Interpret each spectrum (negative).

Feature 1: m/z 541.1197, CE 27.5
175.025	100	C6H7O6-
174.017	86	C6H6O6-•
423.093	67	C19H19O11-
115.004	45	C4H3O4-
173.061	42	C11H9O2-
261.040	34	C13H9O6-
87.009	26	C3H3O3-
231.066	21	C13H11O4-
71.014	20	C3H3O2-
59.014	14	C2H3O2-
159.045	12	C10H7O2-
541.117	11	precursor
481.098	11
217.051	8	C12H9O4-
199.040	8	C12H7O3-
231.031	8	C12H7O5-
75.009	7	C2H3O3-
133.029	7	C8H5O2-
Result: Ion formula probably C23H25O15-. (p = 0.78).

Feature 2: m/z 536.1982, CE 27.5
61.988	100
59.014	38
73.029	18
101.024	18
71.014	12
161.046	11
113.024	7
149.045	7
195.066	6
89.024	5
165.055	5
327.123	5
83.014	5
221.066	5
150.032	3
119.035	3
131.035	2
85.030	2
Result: Low-mass fragments fit 113.024 C5H5O3-, 101.024 C4H5O3-, 89.024 C3H5O3-, 73.029 C3H5O2-, 71.014 C3H3O2-, 59.014 C2H3O2-. No formula scored well. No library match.

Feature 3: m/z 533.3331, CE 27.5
533.333	100	precursor
59.014	27	C2H3O2-
329.269	26
491.322	24	C25H47O9- (C2H2O lost)
71.014	11	C3H3O2-
473.312	9	C25H45O8- (C2H4O2 lost)
311.259	9	C19H35O3-
101.024	6	C4H5O3-
87.009	4	C3H3O3-
73.029	3	C3H5O2-
85.029	3	C4H5O2-
89.025	3	C3H5O3-
113.025	3	C5H5O3-
61.988	2
83.014	2	C4H3O2-
330.273	2
492.325	2
327.254	1	C19H35O4-
Result: Ion formula probably C27H49O10-. (p = 0.87).

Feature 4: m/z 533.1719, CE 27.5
191.056	100	C7H11O6-
85.029	10	C4H5O2-
129.019	3
93.034	3
87.009	2
192.060	2
127.040	2
71.014	1
59.014	1
109.029	1
173.046	1
Result: Ion formula probably C19H33O17-. (p = 0.82).

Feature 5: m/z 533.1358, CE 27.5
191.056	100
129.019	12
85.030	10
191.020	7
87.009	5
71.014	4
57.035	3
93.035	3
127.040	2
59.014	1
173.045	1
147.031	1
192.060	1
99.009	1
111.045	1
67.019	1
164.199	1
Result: Low-mass fragments fit 129.019 C5H5O4-, 85.030 C4H5O2-. No formula scored well. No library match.

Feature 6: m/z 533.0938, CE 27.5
285.040	100	C15H9O6-
284.033	78	C15H8O6-•
255.030	58
489.104	52	C23H21O12- (CO2 lost)
227.035	24	C13H7O4-
59.014	13	C2H3O2-
229.050	8	C13H9O4-
286.043	6
257.046	5	C14H9O5-
256.036	5
71.014	5	C3H3O2-
57.035	4	C3H5O-
99.045	4	C5H7O2-
490.106	4
113.024	4
101.025	3
107.014	3
125.024	3
Result: [M-H]- of C24H22O14; a weak lead is UNII-Y21Y84KXUM, O=C(O)CC(=O)OCC1OC(Oc2c(-c3ccc(O)cc3)oc3cc(O)cc(O)c3c2=O)C(O)C(O)C1O or something close to it. (p = 0.52).
Chance of each structure for C24H22O14 [M-H]-: 35% UNII-Y21Y84KXUM, O=C(O)CC(=O)OCC1OC(Oc2c(-c3ccc(O)cc3)oc3cc(O)cc(O)c3c2=O)C(O)C(O)C1O | 8% O=C(O)CC(=O)OC1C(CO)OC(Oc2c(-c3ccc(O)cc3)oc3cc(O)cc(O)c3c2=O)C(O)C1O | 7% O=C(O)CC(=O)OC1C(O)C(CO)OC(Oc2c(-c3ccc(O)cc3)oc3cc(O)cc(O)c3c2=O)C1O | 50% none of these

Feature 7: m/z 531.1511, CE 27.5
531.151	100	precursor
369.097	29
351.087	28	C20H15O6-
323.092	22	C19H15O5-
59.014	14	C2H3O2-
219.066	10	C12H11O4-
368.089	8
148.017	7
217.051	6	C12H9O4-
325.035	5	C17H9O7-
133.066	5	C9H9O-
271.024	4
339.087	4	C19H15O6-
65.003	3	C4HO-
109.029	3	C6H5O2-
61.988	3
149.024	3	C8H5O3-
175.040	3	C10H7O3-
Result: Composition C26H27O12-; not identified further. (p = 1.00).

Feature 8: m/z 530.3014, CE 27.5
255.233	100	C16H31O2-
480.310	31
256.236	6
78.959	5
530.302	5	precursor
481.312	3
472.353	3
59.014	2
61.988	2
277.217	2
471.348	1
168.043	1
242.080	1
Result: Likely the lipid LPC 16:0 (C24H50NO7P, [M+Cl]-). (p = 0.84).

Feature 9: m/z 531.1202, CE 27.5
113.024	100	C5H5O3-
175.025	85	C6H7O6-
85.030	53	C4H5O2-
73.029	38	C3H5O2-
131.035	37	C5H7O4-
72.993	33	C2HO3-
71.014	32	C3H3O2-
235.046	24	C8H11O8-
337.077	19	C12H17O11-
531.119	17	precursor
129.019	15	C5H5O4-
95.014	15	C5H3O2-
59.014	15	C2H3O2-
157.014	14	C6H5O5-
101.024	13	C4H5O3-
99.009	10	C4H3O3-
355.089	10	C12H19O12-
115.004	9	C4H3O4-
Result: [M-H]- of C18H28O18; a weak lead is O=C(O)C1OC(OC2C(CO)OC(OC3C(O)C(O)OC(C(=O)O)C3O)C(O)C2O)C(O)C(O)C1O or something close to it. (p = 0.50).

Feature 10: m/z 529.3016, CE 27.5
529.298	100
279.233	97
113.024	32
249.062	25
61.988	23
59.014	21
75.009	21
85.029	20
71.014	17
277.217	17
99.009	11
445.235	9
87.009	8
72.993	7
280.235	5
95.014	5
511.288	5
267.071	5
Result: Low-mass fragments fit 113.024 C5H5O3-, 99.009 C4H3O3-, 95.014 C5H3O2-, 87.009 C3H3O3-, 85.029 C4H5O2-, 75.009 C2H3O3-, 72.993 C2HO3-, 71.014 C3H3O2-, 59.014 C2H3O2-. No formula scored well. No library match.

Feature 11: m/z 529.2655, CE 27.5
529.265	100	precursor
59.014	79	C2H3O2-
72.993	16	C2HO3-
411.239	14	C22H35O7-
427.233	11
71.014	10	C3H3O2-
485.274	8
381.228	7	C21H33O6-
409.224	6	C22H33O7-
115.004	5	C4H3O4-
393.227	5
367.211	4
57.034	4	C3H5O-
87.009	4	C3H3O3-
75.009	4	C2H3O3-
61.988	4
101.024	4	C4H5O3-
113.024	4	C5H5O3-
Result: C26H41O11-; most likely C26H42O11 as [M-H]-. No structure assigned. (p = 0.80).
Chance of each structure for C26H42O11 [M-H]-: 21% CC1CCC2(O)C1C1OC3(O)CC2(C)C2C(OC4OC(CO)C(O)C(O)C4O)C(O)(C(C)C)C3(C)C12O | 10% CC(COC1OC(CO)C(O)C(O)C1O)C1CC2C3(C)CC4(O)OC(C5C(C)(O)CCC53O)C2(O)C14C | 10% C=C1C2CCC3C(O)C2(CC(O)C2(O)C1C(O)C(OC1OC(CO)C(O)C(O)C1O)C2(C)C)CC3(C)O | 59% none of these

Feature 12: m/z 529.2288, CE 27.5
99.045	100	C5H7O2-
59.014	92	C2H3O2-
57.034	73	C3H5O-
125.024	72	C6H5O3-
101.024	42	C4H5O3-
71.014	36	C3H3O2-
153.092	31	C9H13O2-
385.186	24	C19H29O8-
168.007	22	C7H4O5-•
367.176	22	C19H27O7-
89.024	22	C3H5O3-
113.024	21	C5H5O3-
73.029	20	C3H5O2-
205.123	17	C13H17O2-
161.046	16	C6H9O5-
529.229	14	precursor
149.996	10
179.056	10	C6H11O6-
Result: [M-H]- of C25H38O12; a weak lead is CC1=CC(=O)CC(C)(C)C1(O)C=CC(C)OC1OC(COC(=O)CC(C)(O)CC(=O)O)C(O)C(O)C1O or something close to it. (p = 0.50).
Chance of each structure for C25H38O12 [M-H]-: 19% CC1=CC(=O)CC(C)(C)C1(O)C=CC(C)OC1OC(COC(=O)CC(C)(O)CC(=O)O)C(O)C(O)C1O | 3% CC1=CC(=O)CC(C)(C)C1(O)C=CC(C)OC1OC(CO)C(O)C(OC(=O)CC(C)(O)CC(=O)O)C1O (in silico) | 78% none of these

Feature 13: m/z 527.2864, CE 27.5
527.287	100	precursor
183.139	86	C11H19O2-
225.113	75	C12H17O4-
207.103	45	C12H15O3-
243.124	45	C12H19O5-
181.123	36	C11H17O2-
99.009	31	C4H3O3-
227.129	27	C12H19O4-
317.160	21	C15H25O7-
125.097	17	C8H13O-
163.113	15	C11H15O-
59.014	15	C2H3O2-
301.167	11	C15H25O6-
199.134	10	C11H19O3-
165.129	9	C11H17O-
509.276	7	C27H41O9- (H2O lost)
71.050	6	C4H7O-
299.149	6
Result: Ion formula probably C27H43O10-.

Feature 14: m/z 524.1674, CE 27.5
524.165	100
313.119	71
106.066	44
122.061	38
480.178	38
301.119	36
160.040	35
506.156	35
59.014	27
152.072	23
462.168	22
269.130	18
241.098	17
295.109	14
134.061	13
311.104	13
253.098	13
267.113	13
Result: Mass differences fit H2O to 506.156, CO2 to 480.178. Tentative formulas, best first: C26H26N3O9-, score 0.82. If C26H26N3O9-: peaks explained: 506.156 C26H24N3O8-, 480.178 C25H26N3O7-, 462.168 C25H24N3O6-, 313.119 C17H17N2O4-, 311.104 C17H15N2O4-, 301.119 C16H17N2O4-, 295.109 C17H15N2O3-, 269.130 C16H17N2O2-, 253.098 C15H13N2O2-, 241.098 C14H13N2O2-, 160.040 C9H6NO2-, 152.072 C8H10NO2-, 134.061 C8H8NO-, 122.061 C7H8NO-, 106.066 C7H8N-, 59.014 C2H3O2-. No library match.

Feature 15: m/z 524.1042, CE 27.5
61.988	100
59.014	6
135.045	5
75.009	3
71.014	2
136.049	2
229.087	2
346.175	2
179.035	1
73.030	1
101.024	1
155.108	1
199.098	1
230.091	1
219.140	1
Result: Tentative formulas, best first: C22H22NO14-, score 0.90. If C22H22NO14-: main product ions: 135.045 C8H7O2-, 59.014 C2H3O2-. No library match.

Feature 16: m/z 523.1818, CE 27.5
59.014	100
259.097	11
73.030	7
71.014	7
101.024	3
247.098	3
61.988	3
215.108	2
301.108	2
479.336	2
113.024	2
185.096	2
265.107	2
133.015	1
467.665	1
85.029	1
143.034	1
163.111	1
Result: Low-mass fragments fit 73.030 C3H5O2-, 71.014 C3H3O2-, 59.014 C2H3O2-. No formula scored well. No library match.

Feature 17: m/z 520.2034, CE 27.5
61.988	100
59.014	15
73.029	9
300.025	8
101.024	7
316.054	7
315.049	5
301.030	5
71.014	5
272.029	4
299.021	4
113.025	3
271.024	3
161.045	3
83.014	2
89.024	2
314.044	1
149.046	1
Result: Low-mass fragments fit 101.024 C4H5O3-, 73.029 C3H5O2-, 59.014 C2H3O2-. No formula scored well. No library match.

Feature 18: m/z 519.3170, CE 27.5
519.317	100	precursor
357.264	21
59.014	12	C2H3O2-
327.254	8	C19H35O4-
339.253	8
71.014	7	C3H3O2-
101.024	4	C4H5O3-
85.030	3	C4H5O2-
113.024	3	C5H5O3-
341.270	3	C20H37O4-
89.024	3	C3H5O3-
309.243	2	C19H33O3-
358.268	2
73.029	1	C3H5O2-
83.014	1	C4H3O2-
57.034	1	C3H5O-
489.305	1
501.306	1
Result: C26H47O10-; most likely C26H48O10 as [M-H]-. No structure assigned. (p = 0.99).

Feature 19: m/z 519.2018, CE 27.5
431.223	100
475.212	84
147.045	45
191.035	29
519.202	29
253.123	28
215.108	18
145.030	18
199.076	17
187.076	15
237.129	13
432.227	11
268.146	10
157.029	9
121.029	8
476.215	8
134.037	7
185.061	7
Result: Mass differences fit CO2 to 475.212. Low-mass fragments fit 121.029 C7H5O2-. No formula scored well. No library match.

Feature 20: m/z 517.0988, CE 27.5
311.056	100	C17H11O6-
283.061	49	C16H11O5-
473.109	49	C23H21O11- (CO2 lost)
413.088	15	C21H17O9-
117.035	14	C8H5O-
341.067	13	C18H13O7-
281.045	10	C16H9O5-
323.055	10
59.014	8	C2H3O2-
312.059	8
161.024	6	C9H5O3-
474.112	6
282.053	5
269.044	5
293.045	4	C17H9O5-
135.045	4	C8H7O2-
163.040	4	C9H7O3-
239.070	4
Result: [M-H]- of C24H22O13; best candidate, uncertain: O=C(O)CC(=O)OCC1OC(c2c(O)cc(O)c3c(=O)cc(-c4ccc(O)cc4)oc23)C(O)C(O)C1O. Class: Flavonoids. (p = 0.60).
Chance of each structure for C24H22O13 [M-H]-: 60% O=C(O)CC(=O)OCC1OC(c2c(O)cc(O)c3c(=O)cc(-c4ccc(O)cc4)oc23)C(O)C(O)C1O | 40% none of these

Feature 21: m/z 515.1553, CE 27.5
395.113	100	C22H19O7-
167.035	83	C8H7O4-
193.014	74	C9H5O5-
207.030	71	C10H7O5-
515.155	63	precursor
179.035	45	C9H7O4-
397.129	44	C22H21O7-
369.134	40	C21H21O6-
123.045	38	C7H7O2-
409.128	34
427.138	34
59.014	34	C2H3O2-
195.030	28	C9H7O5-
425.124	27	C23H21O8- (C3H6O3 lost)
125.025	23	C6H5O3-
192.006	21
83.014	20	C4H3O2-
71.014	16	C3H3O2-
Result: Ion formula probably C26H27O11-. (p = 0.59).

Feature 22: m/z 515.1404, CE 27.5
191.056	100	C7H11O6-
515.140	53	precursor
135.045	21	C8H7O2-
93.035	18	C6H5O-
179.035	15	C9H7O4-
353.087	11	C16H17O9-
161.024	10	C9H5O3-
85.029	5	C4H5O2-
87.009	4
173.046	4
111.045	3
192.059	2
67.019	2
395.097	2
133.030	2
59.014	1
71.014	1
127.040	1
Result: [M-H]- of C22H28O14; a weak lead is O=C(C=Cc1ccc(OC2OC(CO)C(O)C(O)C2O)c(O)c1)OC1CC(O)(C(=O)O)CC(O)C1O or something close to it. (p = 0.53).
Chance of each structure for C22H28O14 [M-H]-: 34% O=C(C=Cc1ccc(OC2OC(CO)C(O)C(O)C2O)c(O)c1)OC1CC(O)(C(=O)O)CC(O)C1O | 4% 4-O-(4-O-glucopyranosylcaffeoyl)quinic acid, O=C(C=Cc1ccc(OC2OC(CO)C(O)C(O)C2O)c(O)c1)OC1C(O)CC(O)(C(=O)O)CC1O | 62% none of these

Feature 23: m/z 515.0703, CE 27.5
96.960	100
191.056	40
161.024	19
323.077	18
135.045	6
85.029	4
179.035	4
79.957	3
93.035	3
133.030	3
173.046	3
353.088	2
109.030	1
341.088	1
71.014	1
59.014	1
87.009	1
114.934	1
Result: Tentative formulas, best first: C21H23O11S2-, score 0.19. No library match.

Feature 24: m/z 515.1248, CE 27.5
341.108	100
59.014	58	C2H3O2-
89.024	52	C3H5O3-
71.014	50	C3H3O2-
173.093	33
101.024	24	C4H5O3-
179.056	24	C6H11O6-
142.998	16	C5H3O5-
119.035	14	C4H7O4-
113.025	14	C5H5O3-
85.030	9	C4H5O2-
161.044	7
172.062	7
191.056	7	C7H11O6-
174.076	7
75.009	6	C2H3O3-
77.912	6
151.061	5	C5H11O5-
Result: C18H27O17-; most likely C18H28O17 as [M-H]-. No structure assigned. (p = 0.91).

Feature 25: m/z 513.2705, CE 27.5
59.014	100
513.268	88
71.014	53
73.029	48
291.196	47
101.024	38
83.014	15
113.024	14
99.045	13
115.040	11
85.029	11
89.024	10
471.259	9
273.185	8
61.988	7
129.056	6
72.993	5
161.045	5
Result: Low-mass fragments fit 129.056 C6H9O3-, 115.040 C5H7O3-, 113.024 C5H5O3-, 101.024 C4H5O3-, 99.045 C5H7O2-, 89.024 C3H5O3-, 85.029 C4H5O2-, 83.014 C4H3O2-, 73.029 C3H5O2-, 72.993 C2HO3-, 71.014 C3H3O2-, 59.014 C2H3O2-. No formula scored well. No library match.

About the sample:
Source given for the study: Ficus carica
Instrument: Q Exactive
Data set: Reference metabolome of Ficus carica, several tissues, redundant spectra removed
